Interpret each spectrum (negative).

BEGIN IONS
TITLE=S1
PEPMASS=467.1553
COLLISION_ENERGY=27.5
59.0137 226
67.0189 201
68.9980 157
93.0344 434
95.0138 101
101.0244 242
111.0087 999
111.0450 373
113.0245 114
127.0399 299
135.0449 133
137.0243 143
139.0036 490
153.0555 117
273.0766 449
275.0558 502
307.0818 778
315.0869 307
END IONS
Fragments with one fitting formula: 137.0243 C7H5O3-, 127.0399 C6H7O3-, 113.0245 C5H5O3-, 111.0450 C6H7O2-, 111.0087 C5H3O3-, 101.0244 C4H5O3-, 95.0138 C5H3O2-, 93.0344 C6H5O-, 67.0189 C4H3O-, 59.0137 C2H3O2-. Often a marker: 93.0344 (phenolate); isomers are possible. Candidate ion formulas, none certain: C16H28N4O10P- (100% of fragment height). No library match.

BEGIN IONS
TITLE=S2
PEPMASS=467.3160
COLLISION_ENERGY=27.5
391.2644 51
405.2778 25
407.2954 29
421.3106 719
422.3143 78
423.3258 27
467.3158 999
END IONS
Composition C30H43O4-; not identified further.

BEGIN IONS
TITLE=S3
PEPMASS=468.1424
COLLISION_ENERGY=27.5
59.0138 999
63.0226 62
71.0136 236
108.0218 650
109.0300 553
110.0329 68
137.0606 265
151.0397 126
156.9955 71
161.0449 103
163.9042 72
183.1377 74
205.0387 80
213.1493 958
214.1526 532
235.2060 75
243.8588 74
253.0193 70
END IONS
Fragments with one fitting formula: 109.0300 C6H5O2-, 71.0136 C3H3O2-, 59.0138 C2H3O2-. Formula: undetermined. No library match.

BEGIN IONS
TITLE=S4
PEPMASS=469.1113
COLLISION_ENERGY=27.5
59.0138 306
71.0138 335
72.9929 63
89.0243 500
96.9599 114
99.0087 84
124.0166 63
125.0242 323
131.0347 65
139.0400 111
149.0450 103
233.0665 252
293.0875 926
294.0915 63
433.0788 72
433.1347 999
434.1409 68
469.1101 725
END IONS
Mass differences fit HCl to 433.1347. Fragments with one fitting formula: 139.0400 C7H7O3-, 99.0087 C4H3O3-, 89.0243 C3H5O3-, 72.9929 C2HO3-, 71.0138 C3H3O2-, 59.0138 C2H3O2-. Often a marker: 89.0243 (lactate); isomers are possible. Formula: undetermined. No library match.

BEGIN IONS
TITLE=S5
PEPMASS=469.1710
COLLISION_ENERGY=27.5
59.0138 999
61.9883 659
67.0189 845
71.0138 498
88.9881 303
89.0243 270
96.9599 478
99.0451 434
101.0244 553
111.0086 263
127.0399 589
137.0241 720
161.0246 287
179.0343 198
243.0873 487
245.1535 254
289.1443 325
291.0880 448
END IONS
Tentative composition C22H29O11-. Estimated probability 0.80.
Annotated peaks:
- 291.0880 C15H15O6- (C7H14O5 lost)
- 289.1443 C17H21O4- (C5H8O7 lost)
- 243.0873 C11H15O6-
- 161.0246 C9H5O3-
- 137.0241 C7H5O3-
- 127.0399 C6H7O3-
- 111.0086 C5H3O3-
- 101.0244 C4H5O3-
- 99.0451 C5H7O2-
- 89.0243 C3H5O3-
- 88.9881 C2HO4-
- 71.0138 C3H3O2-
- 67.0189 C4H3O-
- 59.0138 C2H3O2-

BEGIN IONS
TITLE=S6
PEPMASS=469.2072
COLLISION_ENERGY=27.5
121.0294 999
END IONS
Fragments with one fitting formula: 121.0294 C7H5O2-. Candidate ion formulas, none certain: C23H33O10- (90% of fragment height). Top candidate: [M-H]- of C23H34O10. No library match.

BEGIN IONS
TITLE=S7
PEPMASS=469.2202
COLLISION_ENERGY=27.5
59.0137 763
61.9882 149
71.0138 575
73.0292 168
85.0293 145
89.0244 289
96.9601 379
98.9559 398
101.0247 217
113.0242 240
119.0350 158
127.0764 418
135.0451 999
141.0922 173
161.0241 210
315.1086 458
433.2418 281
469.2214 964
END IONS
Fragments with one fitting formula: 141.0922 C8H13O2-, 127.0764 C7H11O2-, 113.0242 C5H5O3-, 101.0247 C4H5O3-, 89.0244 C3H5O3-, 85.0293 C4H5O2-, 73.0292 C3H5O2-, 71.0138 C3H3O2-, 59.0137 C2H3O2-. Often a marker: 113.0242 (hexuronic acid or hexose fragment), 89.0244 (lactate); isomers are possible. Formula: undetermined. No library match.

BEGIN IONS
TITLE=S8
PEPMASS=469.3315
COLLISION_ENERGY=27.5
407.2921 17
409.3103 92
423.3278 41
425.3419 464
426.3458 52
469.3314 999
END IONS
Composition C30H45O4-; not identified further.

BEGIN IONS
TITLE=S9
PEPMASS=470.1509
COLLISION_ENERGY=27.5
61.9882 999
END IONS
Candidate ion formulas, none certain: C30H20N3O3- (92% of fragment height); C21H28NO9S- (100% of fragment height). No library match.

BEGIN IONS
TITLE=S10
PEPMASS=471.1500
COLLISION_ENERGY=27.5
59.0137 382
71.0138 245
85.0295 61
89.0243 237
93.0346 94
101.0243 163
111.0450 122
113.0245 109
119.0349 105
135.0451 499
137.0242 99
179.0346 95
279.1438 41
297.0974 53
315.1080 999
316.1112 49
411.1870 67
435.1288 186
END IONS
Mass differences fit 2 H2O to 435.1288. Fragments with one fitting formula: 113.0245 C5H5O3-, 111.0450 C6H7O2-, 101.0243 C4H5O3-, 93.0346 C6H5O-, 89.0243 C3H5O3-, 85.0295 C4H5O2-, 71.0138 C3H3O2-, 59.0137 C2H3O2-. Often a marker: 89.0243 (lactate); isomers are possible. Formula: undetermined. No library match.

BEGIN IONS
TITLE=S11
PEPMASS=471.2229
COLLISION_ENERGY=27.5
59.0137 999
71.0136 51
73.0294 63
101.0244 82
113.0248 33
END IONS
Candidate ion formulas, none certain: C23H35O10- (89% of fragment height). Top candidate: [M-H]- of C23H36O10. Under C23H35O10-: fragment formulas: 101.0244 C4H5O3-, 73.0294 C3H5O2-, 71.0136 C3H3O2-, 59.0137 C2H3O2-. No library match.

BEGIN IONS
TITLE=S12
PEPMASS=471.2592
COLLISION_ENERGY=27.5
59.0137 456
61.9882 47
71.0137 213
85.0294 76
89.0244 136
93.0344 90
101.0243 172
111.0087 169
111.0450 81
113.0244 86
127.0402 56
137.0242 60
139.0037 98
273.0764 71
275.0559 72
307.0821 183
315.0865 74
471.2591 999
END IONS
Candidate ion formulas, none certain: C24H39O9- (73% of fragment height). Under C24H39O9-: peaks explained: 137.0242 C7H5O3-, 127.0402 C6H7O3-, 113.0244 C5H5O3-, 111.0450 C6H7O2-, 111.0087 C5H3O3-, 101.0243 C4H5O3-, 93.0344 C6H5O-, 89.0244 C3H5O3-, 85.0294 C4H5O2-, 71.0137 C3H3O2-, 59.0137 C2H3O2-. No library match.

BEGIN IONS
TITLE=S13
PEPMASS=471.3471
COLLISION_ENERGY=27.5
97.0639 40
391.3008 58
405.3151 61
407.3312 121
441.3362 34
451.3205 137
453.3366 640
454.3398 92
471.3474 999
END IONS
Composition C30H47O4-; not identified further.

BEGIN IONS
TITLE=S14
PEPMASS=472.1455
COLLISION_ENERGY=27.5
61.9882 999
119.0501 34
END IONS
Formula: undetermined. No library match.

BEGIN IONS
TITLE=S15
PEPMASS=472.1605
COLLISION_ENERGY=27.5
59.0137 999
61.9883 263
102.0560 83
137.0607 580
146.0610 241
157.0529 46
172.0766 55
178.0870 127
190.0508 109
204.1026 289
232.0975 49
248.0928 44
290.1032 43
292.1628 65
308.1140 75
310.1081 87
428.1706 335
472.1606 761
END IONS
Mass differences fit CO2 to 428.1706. Fragments with one fitting formula: 146.0610 C9H8NO-, 102.0560 C4H8NO2-, 59.0137 C2H3O2-. Formula: undetermined. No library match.

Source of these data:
Organism listed for the study: Osmanthus fragrans
MS platform: Q Exactive
Study: Reference metabolome of Osmanthus fragrans, several tissues, redundant spectra removed
